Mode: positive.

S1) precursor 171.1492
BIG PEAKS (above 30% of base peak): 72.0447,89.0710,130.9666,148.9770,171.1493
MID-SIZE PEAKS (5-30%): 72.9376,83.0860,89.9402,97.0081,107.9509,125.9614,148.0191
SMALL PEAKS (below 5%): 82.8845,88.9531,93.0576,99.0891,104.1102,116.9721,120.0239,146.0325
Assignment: Ion formula probably C9H19N2O+. Retention 76 s.

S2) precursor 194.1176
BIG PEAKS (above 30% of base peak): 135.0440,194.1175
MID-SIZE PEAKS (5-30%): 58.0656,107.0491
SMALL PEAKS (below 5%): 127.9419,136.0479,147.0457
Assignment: Tentatively (4-carboxyphenyl)methyl-trimethylazanium, C[N+](C)(C)Cc1ccc(C(=O)O)cc1 (C11H16NO2, [M]+). Retention 77 s.
Structure candidates for C11H16NO2 [M]+, most likely first: (4-carboxyphenyl)methyl-trimethylazanium, C[N+](C)(C)Cc1ccc(C(=O)O)cc1: 0.58 | (3-carboxyphenyl)methyl-trimethylazanium, C[N+](C)(C)Cc1cccc(C(=O)O)c1: 0.06 | not listed: 0.36
Annotated peaks: 194.1175 = precursor | 135.0440 = C8H7O2+ (C3H9N lost) | 107.0491 = C7H7O+ (C4H9NO lost) | 58.0656 = C3H8N+

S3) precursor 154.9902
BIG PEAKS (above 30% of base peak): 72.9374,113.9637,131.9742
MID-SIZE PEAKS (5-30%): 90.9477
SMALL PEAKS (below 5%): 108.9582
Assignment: Likely inorganic or metal-containing ion. Retention 84 s.

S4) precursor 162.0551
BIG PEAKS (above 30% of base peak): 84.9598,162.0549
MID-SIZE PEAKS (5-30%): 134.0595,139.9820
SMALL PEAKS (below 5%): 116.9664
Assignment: Ion formula probably C9H8NO2+. Retention 85 s.

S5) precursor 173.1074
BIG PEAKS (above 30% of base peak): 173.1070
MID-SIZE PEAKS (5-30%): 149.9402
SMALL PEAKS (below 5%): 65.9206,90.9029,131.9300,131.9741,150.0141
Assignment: Likely inorganic or metal-containing ion. A better scan would help confirm this. Retention 87 s.

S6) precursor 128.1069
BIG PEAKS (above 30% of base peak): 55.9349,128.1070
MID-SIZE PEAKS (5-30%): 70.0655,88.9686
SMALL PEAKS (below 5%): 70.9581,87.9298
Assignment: Ion formula probably C7H14NO+. Retention 87 s.

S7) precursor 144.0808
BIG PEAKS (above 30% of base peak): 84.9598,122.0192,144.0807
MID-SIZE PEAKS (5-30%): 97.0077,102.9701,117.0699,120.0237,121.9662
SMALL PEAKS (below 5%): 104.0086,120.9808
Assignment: Ion formula probably C10H10N+. This spectrum alone may not be enough to confirm it. Some main peaks are unassigned, so the spectrum may be mixed. Retention 89 s.

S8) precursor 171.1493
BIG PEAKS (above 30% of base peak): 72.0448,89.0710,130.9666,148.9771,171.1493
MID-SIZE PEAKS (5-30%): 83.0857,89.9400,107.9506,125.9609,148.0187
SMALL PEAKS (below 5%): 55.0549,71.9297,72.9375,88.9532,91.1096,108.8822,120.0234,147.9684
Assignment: Ion formula probably C9H19N2O+. Retention 97 s.

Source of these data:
Organism or sample type: Rattus norvegicus
Mass spectrometer: Q Exactive
Sample metadata: extract: 50% MeOH; setting: site NY; material: cecum; method: C18 reverse phase, positive mode, Q Exactive
Data set: CMI - SEED - Cecum Metabolomics
Repository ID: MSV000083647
